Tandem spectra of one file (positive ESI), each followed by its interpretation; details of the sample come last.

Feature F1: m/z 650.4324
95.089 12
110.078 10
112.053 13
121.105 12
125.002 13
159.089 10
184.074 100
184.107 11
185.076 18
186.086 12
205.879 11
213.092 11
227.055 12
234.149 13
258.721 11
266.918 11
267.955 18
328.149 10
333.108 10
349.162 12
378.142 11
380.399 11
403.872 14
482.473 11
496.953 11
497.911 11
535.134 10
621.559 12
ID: Likely the lipid PC 25:1;O (C33H64NO9P, [M+H]+). This scan alone may not settle the call. RT = 550 s.
Assigned peaks: 213.092 C14H13O2+ | 227.055 C10H11O6+ | 234.149 C14H20NO2+ | 328.149 C12H27NO7P+ | 333.108 C14H22O7P+

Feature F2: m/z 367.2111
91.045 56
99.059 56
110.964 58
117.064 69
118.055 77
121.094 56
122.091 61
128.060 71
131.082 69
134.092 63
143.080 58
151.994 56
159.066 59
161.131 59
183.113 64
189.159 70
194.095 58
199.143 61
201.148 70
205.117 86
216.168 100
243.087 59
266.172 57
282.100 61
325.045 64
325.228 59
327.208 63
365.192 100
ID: Best ion formula, uncertain: C18H32NaO6+. This spectrum alone may not be enough to confirm it. Some main peaks are unassigned, so the spectrum may be mixed. RT = 566 s

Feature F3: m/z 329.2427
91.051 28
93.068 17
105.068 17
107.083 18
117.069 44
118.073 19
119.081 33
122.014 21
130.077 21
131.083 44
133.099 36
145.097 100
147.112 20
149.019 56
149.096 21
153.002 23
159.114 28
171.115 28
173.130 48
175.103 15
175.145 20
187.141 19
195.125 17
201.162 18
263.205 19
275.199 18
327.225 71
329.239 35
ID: Best ion formula, uncertain: C20H34NaO2+. Another ion of the same compound would help confirm this. RT = 577 s.
Assigned peaks: 117.069 C9H9+ | 149.096 C10H13O+

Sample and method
Species: Homo sapiens
Acquired on: maXis
Material: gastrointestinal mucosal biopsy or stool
Method: aqueous extract, maXis
Dataset: Human dataset
Tags: Human, Gastrointestinal tract
